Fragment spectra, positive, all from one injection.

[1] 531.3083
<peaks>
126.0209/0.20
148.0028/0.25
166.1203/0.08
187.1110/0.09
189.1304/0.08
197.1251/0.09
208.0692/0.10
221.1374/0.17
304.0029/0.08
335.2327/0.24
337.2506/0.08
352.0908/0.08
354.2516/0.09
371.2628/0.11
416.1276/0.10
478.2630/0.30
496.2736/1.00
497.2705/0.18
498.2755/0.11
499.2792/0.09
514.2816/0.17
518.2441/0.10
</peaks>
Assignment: Ion C26H47N2O7S+, likely [M+NH4]+ of C26H43NO7S; structure open. This scan alone may not settle the call. RT = 318 s.
Possible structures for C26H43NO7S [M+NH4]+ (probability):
- 22% 7-oxo-taurodeoxycholate, CC(CCC(=O)NCCS(=O)(=O)O)C1CCC2C3C(=O)CC4CC(O)CCC4(C)C3CC(O)C12C
- 78% not listed
Peak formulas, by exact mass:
- 514.2816 C26H44NO7S+
- 497.2705 C25H41N2O6S+
- 496.2736 C26H42NO6S+
- 478.2630 C26H40NO5S+
- 371.2628 C21H39O3S+
- 337.2506 C19H33N2O3+
- 335.2327 C19H31N2O3+
- 189.1304 C10H21OS+

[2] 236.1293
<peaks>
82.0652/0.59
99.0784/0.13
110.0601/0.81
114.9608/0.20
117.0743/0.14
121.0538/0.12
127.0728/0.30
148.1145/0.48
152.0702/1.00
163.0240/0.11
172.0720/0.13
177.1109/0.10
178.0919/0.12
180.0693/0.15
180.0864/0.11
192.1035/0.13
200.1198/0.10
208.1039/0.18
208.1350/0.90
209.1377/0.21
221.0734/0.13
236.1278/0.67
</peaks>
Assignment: Tentative composition C13H18NO3+. RT = 322 s

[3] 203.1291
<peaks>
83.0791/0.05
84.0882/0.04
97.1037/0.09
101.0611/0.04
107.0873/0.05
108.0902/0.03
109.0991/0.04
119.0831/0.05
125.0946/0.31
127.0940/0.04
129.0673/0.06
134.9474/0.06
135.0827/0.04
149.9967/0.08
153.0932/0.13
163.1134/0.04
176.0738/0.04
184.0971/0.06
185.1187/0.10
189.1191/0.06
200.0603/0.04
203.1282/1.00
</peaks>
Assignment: Tentative composition C10H19O4+. This scan alone may not settle the call. RT = 326 s

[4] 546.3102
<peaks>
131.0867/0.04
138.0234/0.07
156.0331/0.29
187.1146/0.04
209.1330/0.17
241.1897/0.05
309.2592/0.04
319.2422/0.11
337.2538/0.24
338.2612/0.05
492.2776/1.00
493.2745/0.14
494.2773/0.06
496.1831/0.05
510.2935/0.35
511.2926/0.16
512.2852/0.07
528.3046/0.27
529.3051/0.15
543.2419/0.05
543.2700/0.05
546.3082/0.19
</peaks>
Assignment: Tentatively CC(CCC(=O)NC(CO)CS(=O)(=O)O)C1CCC2C3C(O)CC4CC(O)CCC4(C)C3CC(O)C12C or a related isomer (C27H47NO8S, [M+H]+). Likely class: Steroids and steroid derivatives. RT = 327 s.
Possible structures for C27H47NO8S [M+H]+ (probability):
- 29% CC(CCC(=O)NC(CO)CS(=O)(=O)O)C1CCC2C3C(O)CC4CC(O)CCC4(C)C3CC(O)C12C
- 6% CC(CCC(=O)NCC(O)CS(=O)(=O)O)C1CCC2C3C(O)CC4CC(O)CCC4(C)C3CC(O)C12C (in silico)
- 65% not listed
Peak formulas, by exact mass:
- 546.3082 C27H48NO8S+ (precursor)
- 529.3051 C27H47NO7S+•
- 492.2776 C27H42NO5S+
- 337.2538 C24H33O+
- 319.2422 C24H31+
- 209.1330 C16H17+
- 187.1146 C10H19OS+
- 156.0331 C3H10NO4S+
- 131.0867 C10H11+

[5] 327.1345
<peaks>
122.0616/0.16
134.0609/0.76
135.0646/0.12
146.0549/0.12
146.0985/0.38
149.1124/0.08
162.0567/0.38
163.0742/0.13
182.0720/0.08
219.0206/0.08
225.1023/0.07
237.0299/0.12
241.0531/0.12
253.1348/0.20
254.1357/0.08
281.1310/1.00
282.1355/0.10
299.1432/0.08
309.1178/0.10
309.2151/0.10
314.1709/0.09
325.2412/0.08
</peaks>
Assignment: Ion C18H19N2O4+, likely [M+H]+ of C18H18N2O4; structure open. RT = 338 s

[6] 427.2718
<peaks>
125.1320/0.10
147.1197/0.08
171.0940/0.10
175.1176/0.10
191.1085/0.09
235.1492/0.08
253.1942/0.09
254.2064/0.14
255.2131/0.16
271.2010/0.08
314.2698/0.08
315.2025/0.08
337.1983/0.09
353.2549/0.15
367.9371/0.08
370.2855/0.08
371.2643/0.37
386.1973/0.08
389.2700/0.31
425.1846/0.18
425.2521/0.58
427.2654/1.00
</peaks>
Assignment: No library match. No formula scored well. Small ions: 125.1320 C9H17+. RT = 340 s

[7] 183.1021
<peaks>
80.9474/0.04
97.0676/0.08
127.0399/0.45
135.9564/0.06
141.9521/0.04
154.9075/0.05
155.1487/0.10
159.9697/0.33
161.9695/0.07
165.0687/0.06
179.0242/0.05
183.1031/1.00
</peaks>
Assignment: Ion C10H15O3+, likely [M+H]+ of C10H14O3; structure open. RT = 342 s

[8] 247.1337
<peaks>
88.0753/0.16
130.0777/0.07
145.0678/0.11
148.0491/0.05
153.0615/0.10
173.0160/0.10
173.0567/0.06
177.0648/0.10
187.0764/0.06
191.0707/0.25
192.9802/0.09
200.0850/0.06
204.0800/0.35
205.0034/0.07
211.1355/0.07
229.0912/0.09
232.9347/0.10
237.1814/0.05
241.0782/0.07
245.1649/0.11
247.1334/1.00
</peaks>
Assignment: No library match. No formula scored well. Mass differences fit C4H8 to 191.0707. RT = 342 s

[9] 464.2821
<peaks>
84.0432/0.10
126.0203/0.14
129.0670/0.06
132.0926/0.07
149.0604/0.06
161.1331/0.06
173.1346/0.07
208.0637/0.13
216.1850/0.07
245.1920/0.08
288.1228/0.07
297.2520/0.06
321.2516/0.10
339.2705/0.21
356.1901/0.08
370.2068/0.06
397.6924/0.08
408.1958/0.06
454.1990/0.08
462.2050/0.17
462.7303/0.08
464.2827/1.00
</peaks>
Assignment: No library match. No formula scored well. Small ions: 161.1331 C12H17+. RT = 346 s

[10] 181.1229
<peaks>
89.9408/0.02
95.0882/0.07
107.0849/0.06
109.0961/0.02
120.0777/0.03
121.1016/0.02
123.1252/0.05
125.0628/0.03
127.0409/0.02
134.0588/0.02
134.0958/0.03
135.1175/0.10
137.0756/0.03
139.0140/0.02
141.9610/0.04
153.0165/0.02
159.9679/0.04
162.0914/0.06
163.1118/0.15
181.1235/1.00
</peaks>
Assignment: Ion C11H17O2+, likely [M+H]+ of C11H16O2; structure open. RT = 348 s

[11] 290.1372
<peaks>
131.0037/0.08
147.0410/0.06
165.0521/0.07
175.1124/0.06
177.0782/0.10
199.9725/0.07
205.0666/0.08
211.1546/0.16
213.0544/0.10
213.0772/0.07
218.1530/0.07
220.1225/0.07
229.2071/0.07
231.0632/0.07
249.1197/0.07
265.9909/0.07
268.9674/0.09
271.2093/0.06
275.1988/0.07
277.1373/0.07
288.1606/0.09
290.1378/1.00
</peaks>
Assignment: Tentative composition C14H21NNaO4+. Another ion of the same compound would help confirm this. RT = 349 s

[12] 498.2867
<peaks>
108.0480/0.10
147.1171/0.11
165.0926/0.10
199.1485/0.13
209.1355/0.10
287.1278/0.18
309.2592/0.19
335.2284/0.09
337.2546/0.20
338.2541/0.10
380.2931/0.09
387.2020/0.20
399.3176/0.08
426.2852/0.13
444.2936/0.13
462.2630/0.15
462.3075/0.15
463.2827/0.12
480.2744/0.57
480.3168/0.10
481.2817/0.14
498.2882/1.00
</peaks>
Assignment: Tentative composition C29H40NO6+. RT = 351 s

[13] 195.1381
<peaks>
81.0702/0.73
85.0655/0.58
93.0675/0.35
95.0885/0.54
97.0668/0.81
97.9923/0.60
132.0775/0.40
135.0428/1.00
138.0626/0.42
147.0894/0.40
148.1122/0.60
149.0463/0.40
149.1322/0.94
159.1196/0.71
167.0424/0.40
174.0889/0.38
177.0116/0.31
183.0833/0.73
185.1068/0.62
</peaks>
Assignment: Tentative composition C12H19O2+. RT = 353 s

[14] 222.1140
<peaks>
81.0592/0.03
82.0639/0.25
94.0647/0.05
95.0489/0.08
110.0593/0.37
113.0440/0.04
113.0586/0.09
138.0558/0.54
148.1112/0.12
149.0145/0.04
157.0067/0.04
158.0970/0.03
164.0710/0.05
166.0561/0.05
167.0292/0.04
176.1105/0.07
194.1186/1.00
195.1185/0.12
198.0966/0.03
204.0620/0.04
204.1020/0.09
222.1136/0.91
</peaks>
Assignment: Ion formula C12H16NO3+; adduct and structure open. This scan alone may not settle the call. RT = 354 s.
Possible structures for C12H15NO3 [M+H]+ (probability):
- 34% CCC(C)C1C(=O)OCc2ccc(C=O)n21
- 12% CC(C)CC1C(=O)OCc2ccc(C=O)n21
- 54% not listed
Peak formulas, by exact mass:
- 222.1136 C12H16NO3+ (precursor)
- 204.1020 C12H14NO2+
- 194.1186 C11H16NO2+
- 164.0710 C9H10NO2+
- 138.0558 C7H8NO2+
- 110.0593 C6H8NO+
- 95.0489 C6H7O+
- 94.0647 C6H8N+

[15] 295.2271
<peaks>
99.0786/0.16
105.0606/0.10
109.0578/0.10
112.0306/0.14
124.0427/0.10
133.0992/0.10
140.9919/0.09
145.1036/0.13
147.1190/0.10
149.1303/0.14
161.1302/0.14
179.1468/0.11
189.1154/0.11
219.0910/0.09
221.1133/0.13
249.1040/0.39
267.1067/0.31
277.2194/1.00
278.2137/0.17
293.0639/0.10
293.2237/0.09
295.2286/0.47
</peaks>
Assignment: Tentative composition C18H31O3+. Some main peaks are unassigned, so the spectrum may be mixed. RT = 354 s

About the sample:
Organism or sample type: Mus musculus
Acquired on: Bruker impact HD (Q-TOF)
Study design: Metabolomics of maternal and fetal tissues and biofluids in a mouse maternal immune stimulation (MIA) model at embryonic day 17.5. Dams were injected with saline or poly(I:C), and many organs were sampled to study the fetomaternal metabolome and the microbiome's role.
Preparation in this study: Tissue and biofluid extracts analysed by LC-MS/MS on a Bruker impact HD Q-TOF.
Time: embryonic day 17.5
Treatment: saline (vehicle control)
Material: maternal liver
Project: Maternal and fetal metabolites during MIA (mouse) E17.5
